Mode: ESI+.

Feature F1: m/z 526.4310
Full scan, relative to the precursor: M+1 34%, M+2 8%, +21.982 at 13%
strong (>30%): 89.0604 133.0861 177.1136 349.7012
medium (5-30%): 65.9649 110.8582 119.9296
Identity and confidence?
Ion formula probably C27H60NO8+. (p = 0.59). Retention time: 129 s. Energy setting: 30.
Structure candidates for C27H56O8 [M+NH4]+, most likely first: CCCCCCCCCCCCCOCCOCCOCCOCCOCCOCCOCCO (17%) | other (83%)

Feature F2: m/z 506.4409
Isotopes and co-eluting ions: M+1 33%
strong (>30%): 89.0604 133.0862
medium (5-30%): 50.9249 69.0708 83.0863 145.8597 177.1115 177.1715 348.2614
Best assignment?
[M+NH4]+ of C28H56O6; probably CCCCCCCCC=CCCCCCCCCOCCOCCOCCOCCOCCO or a near isomer. (p = 0.71). Retention time: 127 s. Energy setting: 30.
Structure candidates for C28H56O6 [M+NH4]+, most likely first: CCCCCCCCC=CCCCCCCCCOCCOCCOCCOCCOCCO (71%) | other (29%)
Fragment ions: 69.0708 C5H9+ | 83.0863 C6H11+

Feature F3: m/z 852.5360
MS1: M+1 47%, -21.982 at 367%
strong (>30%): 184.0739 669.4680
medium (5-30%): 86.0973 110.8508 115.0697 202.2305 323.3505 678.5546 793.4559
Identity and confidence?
Ion formula probably C44H80NNaO11P+. Another ion of the same compound would help confirm this. (p = 0.80). Retention time: 125 s. Energy setting: 30.
Fragment ions: 86.0973 C5H12N+

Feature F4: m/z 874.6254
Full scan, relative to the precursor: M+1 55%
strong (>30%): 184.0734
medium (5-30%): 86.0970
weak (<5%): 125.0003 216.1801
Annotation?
C51H89NO8P+; most likely C51H88NO8P as [M+H]+. No structure assigned. (p = 0.87). Retention time: 129 s. Energy setting: 30.
Fragment ions: 86.0970 C5H12N+ | 184.0734 C5H15NO4P+

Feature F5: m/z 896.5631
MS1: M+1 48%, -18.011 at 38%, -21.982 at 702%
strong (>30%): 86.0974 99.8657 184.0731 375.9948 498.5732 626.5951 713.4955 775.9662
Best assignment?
Ion formula probably C48H83NO12P+. (p = 0.59). Retention time: 126 s. Energy setting: 30.
Fragment ions: 86.0974 C5H12N+ | 184.0731 C9H12O4+• | 713.4955 C43H70O6P+

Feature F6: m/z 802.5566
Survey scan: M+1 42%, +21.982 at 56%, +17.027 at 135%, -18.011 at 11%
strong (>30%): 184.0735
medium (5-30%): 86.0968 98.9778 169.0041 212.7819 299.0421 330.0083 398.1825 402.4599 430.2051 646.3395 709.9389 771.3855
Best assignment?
Ion formula probably C43H81NO10P+. (p = 0.55). Retention time: 126 s. Energy setting: 30.
Fragment ions: 86.0968 C5H12N+ | 184.0735 C5H15NO4P+

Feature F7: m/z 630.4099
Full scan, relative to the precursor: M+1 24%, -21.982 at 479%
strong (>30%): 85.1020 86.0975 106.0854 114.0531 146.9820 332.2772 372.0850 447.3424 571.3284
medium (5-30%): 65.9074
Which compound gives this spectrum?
C31H62NNaO8P+; most likely C31H62NO8P as [M+Na]+. No structure assigned. Class: Glycerophospholipids. (p = 0.80). Retention time: 125 s. Energy setting: 30.
Fragment ions: 85.1020 C6H13+ | 86.0975 C5H12N+ | 114.0531 C3H9NNaO2+ | 146.9820 C2H5NaO4P+

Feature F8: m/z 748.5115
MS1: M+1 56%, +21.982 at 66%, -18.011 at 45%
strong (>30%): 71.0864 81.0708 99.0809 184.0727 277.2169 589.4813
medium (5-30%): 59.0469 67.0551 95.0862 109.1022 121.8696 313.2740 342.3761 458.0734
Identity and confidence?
Ion formula probably C39H75NO10P+. A better scan would help confirm this. (p = 0.72). Retention time: 125 s. Energy setting: 30.
Fragment ions: 67.0551 C5H7+ | 71.0864 C5H11+ | 81.0708 C6H9+ | 95.0862 C7H11+ | 99.0809 C6H11O+ | 109.1022 C8H13+ | 277.2169 C18H29O2+ | 313.2740 C19H37O3+ | 342.3761 C22H48NO+

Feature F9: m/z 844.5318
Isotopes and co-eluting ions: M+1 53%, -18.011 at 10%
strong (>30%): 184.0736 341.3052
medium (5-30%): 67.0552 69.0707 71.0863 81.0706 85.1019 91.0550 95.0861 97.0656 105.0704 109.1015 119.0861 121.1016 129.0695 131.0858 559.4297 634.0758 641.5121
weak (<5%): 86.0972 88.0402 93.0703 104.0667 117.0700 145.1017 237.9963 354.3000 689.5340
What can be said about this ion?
Likely the lipid PS 38:4;O2 (C44H78NO12P, [M+H]+). A better scan would help confirm this. (p = 0.72). Retention time: 128 s. Energy setting: 30.
Fragment ions: 67.0552 C5H7+ | 69.0707 C5H9+ | 71.0863 C5H11+ | 81.0706 C6H9+ | 85.1019 C6H13+ | 86.0972 C5H12N+ | 88.0402 C3H6NO2+ | 91.0550 C7H7+ | 93.0703 C7H9+ | 95.0861 C7H11+ | 97.0656 C6H9O+ | 105.0704 C8H9+ | 109.1015 C8H13+ | 117.0700 C9H9+ | 119.0861 C9H11+ | 121.1016 C9H13+ | 131.0858 C10H11+ | 145.1017 C11H13+ | 184.0736 C5H15NO4P+ | 237.9963 C2H9NO10P+ | 341.3052 C21H41O3+ | 559.4297 C35H60O3P+

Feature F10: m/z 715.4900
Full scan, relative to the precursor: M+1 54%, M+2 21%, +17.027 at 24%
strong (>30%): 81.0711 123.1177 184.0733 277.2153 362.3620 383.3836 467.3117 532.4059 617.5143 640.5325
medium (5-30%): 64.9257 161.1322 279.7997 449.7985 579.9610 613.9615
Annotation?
Low-mass fragments fit 123.1177 C9H15+, 81.0711 C6H9+. Retention time: 127 s. Energy setting: 30.

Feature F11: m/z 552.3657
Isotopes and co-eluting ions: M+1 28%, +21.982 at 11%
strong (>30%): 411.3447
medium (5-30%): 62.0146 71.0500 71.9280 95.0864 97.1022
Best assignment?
Ion formula probably C27H55NO8P+. A better scan would help confirm this. Retention time: 126 s. Energy setting: 30.

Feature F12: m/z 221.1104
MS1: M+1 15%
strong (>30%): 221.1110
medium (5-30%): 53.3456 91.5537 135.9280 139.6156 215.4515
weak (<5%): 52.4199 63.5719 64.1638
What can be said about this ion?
Ion formula probably C12H17N2S+. A better scan would help confirm this. Retention time: 127 s. Energy setting: 30.

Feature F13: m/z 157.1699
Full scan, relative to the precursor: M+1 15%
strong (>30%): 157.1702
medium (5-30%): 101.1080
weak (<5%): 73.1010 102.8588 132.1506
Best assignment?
Ion formula probably C9H21N2+. (p = 0.83). Retention time: 126 s. Energy setting: 30.
Fragment ions: 73.1010 C5H13+ (loss of C4H8N2) | 101.1080 C5H13N2+ (loss of C4H8) | 157.1702 C9H21N2+ (precursor)

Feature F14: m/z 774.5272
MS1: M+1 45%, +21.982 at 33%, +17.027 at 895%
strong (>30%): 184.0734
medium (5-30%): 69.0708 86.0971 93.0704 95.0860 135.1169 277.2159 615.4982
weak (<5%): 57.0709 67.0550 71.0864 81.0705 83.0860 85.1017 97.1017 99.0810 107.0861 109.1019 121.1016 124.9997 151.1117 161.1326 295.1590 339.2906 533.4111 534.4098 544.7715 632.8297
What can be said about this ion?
C41H77NO10P+; most likely C41H76NO10P as [M+H]+. No structure assigned. Class: Glycerophospholipids. (p = 0.74). Retention time: 128 s. Energy setting: 30.
Fragment ions: 67.0550 C5H7+ | 69.0708 C5H9+ | 81.0705 C6H9+ | 83.0860 C6H11+ | 86.0971 C5H12N+ | 93.0704 C7H9+ | 95.0860 C7H11+ | 109.1019 C8H13+ | 135.1169 C10H15+ | 184.0734 C5H15NO4P+

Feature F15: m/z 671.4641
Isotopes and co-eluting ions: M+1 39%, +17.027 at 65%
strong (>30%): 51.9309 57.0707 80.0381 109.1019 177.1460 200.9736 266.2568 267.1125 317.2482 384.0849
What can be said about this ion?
Tentatively the lipid PA 34:3 (C37H67O8P, [M+H]+). (p = 0.51). Retention time: 127 s. Energy setting: 30.
Fragment ions: 57.0707 C4H9+ | 109.1019 C8H13+ | 317.2482 C21H33O2+

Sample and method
Sample origin: Homo sapiens
Mass spectrometer: Thermo Q Exactive Orbitrap
This injection: method: reversed-phase C18, positive mode; clinical group: MSUD after liver transplant; extract: methanol; material: whole blood; disease state: Pool of MSUD with transplant; chromatography: Reversed phase; Phenomenex Kinetex C18 (30 x 2.1mm,1.7um)
Dataset: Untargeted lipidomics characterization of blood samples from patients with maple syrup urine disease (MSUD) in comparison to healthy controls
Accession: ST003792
